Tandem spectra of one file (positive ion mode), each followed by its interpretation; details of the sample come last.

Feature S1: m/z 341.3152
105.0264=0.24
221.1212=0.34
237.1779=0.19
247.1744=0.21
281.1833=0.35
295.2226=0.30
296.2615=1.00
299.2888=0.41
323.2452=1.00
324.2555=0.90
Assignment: Best ion formula, uncertain: C20H41N2O2+. A better scan would help confirm this. Eluted at 13.2 min.

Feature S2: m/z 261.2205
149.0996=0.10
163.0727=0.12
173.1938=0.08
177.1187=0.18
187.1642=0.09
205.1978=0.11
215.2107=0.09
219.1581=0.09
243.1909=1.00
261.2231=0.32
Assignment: Best ion formula, uncertain: C18H29O+. A better scan would help confirm this. Some main peaks are unassigned, so the spectrum may be mixed. Eluted at 13.3 min.

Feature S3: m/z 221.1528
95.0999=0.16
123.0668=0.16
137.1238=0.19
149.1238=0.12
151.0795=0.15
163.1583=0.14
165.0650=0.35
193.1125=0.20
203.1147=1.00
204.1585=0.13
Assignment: Ion formula C14H21O2+; adduct and structure open. A better scan would help confirm this. Some main peaks are unassigned, so the spectrum may be mixed. Eluted at 13.7 min.

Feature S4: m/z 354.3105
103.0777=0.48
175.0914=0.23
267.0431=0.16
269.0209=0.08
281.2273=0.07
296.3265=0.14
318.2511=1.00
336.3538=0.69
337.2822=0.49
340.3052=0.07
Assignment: Likely siloxane background ion. A better scan would help confirm this. Eluted at 13.2 min.

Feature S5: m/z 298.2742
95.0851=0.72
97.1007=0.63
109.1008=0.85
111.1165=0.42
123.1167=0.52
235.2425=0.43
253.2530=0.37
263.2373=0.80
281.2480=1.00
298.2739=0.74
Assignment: Best ion formula, uncertain: C18H36NO2+. Eluted at 13.3 min.
Peak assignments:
- 95.0851: C7H11+
- 97.1007: C7H13+
- 109.1008: C8H13+
- 111.1165: C8H15+
- 123.1167: C9H15+
- 235.2425: C17H31+ loss of CH5NO2
- 253.2530: C17H33O+ loss of CH3NO
- 263.2373: C18H31O+ loss of H2O + NH3
- 281.2480: C18H33O2+ loss of NH3
- 298.2739: C18H36NO2+ (precursor)

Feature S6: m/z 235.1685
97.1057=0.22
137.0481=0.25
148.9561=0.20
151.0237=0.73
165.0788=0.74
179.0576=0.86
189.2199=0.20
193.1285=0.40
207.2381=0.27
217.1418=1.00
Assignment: Best ion formula, uncertain: C15H23O2+. Some main peaks are unassigned, so the spectrum may be mixed. Eluted at 13.8 min.

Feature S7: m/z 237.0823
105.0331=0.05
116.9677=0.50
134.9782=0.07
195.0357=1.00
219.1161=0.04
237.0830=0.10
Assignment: Likely calcium adduct ion: CaC8H21O3S+. Eluted at 12.9 min.

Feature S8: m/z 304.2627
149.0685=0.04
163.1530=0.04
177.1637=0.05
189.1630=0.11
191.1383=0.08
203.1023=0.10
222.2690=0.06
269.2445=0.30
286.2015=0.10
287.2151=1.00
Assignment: Best ion formula, uncertain: C20H34NO+. Some main peaks are unassigned, so the spectrum may be mixed. Eluted at 13.0 min.

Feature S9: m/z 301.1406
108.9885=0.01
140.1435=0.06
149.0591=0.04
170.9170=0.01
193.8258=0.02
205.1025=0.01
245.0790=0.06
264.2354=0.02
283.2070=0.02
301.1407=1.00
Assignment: Ion C16H22NaO4+, likely [M+Na]+ of C16H22O4; structure open. Eluted at 13.3 min.

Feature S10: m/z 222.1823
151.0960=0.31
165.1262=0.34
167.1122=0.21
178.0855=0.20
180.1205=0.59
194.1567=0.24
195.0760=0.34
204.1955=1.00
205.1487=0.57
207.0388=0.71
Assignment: Best ion formula, uncertain: C12H25NNaO+. This ion alone may not settle the call. Some main peaks are unassigned, so the spectrum may be mixed. Eluted at 13.7 min.

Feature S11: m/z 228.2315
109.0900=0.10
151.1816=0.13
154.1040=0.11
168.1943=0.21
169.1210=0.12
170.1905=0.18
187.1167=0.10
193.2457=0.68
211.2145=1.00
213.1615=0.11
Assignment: Best ion formula, uncertain: C14H30NO+. Eluted at 12.9 min.

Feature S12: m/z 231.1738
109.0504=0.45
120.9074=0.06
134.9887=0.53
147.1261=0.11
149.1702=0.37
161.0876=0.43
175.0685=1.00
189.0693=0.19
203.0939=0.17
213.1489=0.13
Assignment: Ion formula C16H23O+; adduct and structure open. A better scan would help confirm this. Some main peaks are unassigned, so the spectrum may be mixed. Eluted at 13.1 min.

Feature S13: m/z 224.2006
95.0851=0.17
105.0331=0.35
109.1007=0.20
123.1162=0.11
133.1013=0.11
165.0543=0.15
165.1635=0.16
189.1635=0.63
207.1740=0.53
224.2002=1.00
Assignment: Tentatively the lipid FA 14:2 amide (C14H25NO, [M+H]+). Eluted at 13.5 min.
Peak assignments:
- 95.0851: C7H11+
- 109.1007: C8H13+
- 123.1162: C9H15+
- 165.1635: C12H21+ loss of C2H5NO
- 189.1635: C14H21+ loss of H2O + NH3
- 207.1740: C14H23O+ loss of NH3
- 224.2002: C14H26NO+ (precursor)

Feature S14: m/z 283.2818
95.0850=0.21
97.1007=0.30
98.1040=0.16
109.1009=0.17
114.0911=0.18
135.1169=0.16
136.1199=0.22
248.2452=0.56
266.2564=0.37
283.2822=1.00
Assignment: Ion formula C18H36NO+; adduct and structure open. What was isolated is the M+1 isotope of that ion. Eluted at 13.1 min.

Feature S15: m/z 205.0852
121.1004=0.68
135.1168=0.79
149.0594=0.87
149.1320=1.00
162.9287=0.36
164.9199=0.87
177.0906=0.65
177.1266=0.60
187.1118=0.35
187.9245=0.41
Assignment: Ion formula C12H13O3+; adduct and structure open. A better scan would help confirm this. Eluted at 13.2 min.

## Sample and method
Sample origin: Homo sapiens
Instrument: LTQ Orbitrap Velos
Preparation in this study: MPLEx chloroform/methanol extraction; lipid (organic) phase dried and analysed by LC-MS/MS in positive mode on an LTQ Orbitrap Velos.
Method: lipidomics, positive mode
Treatment: MERS-CoV delta4b mutant infection
Time: 24 hours
Material: Calu-3 2B4 cells
Title: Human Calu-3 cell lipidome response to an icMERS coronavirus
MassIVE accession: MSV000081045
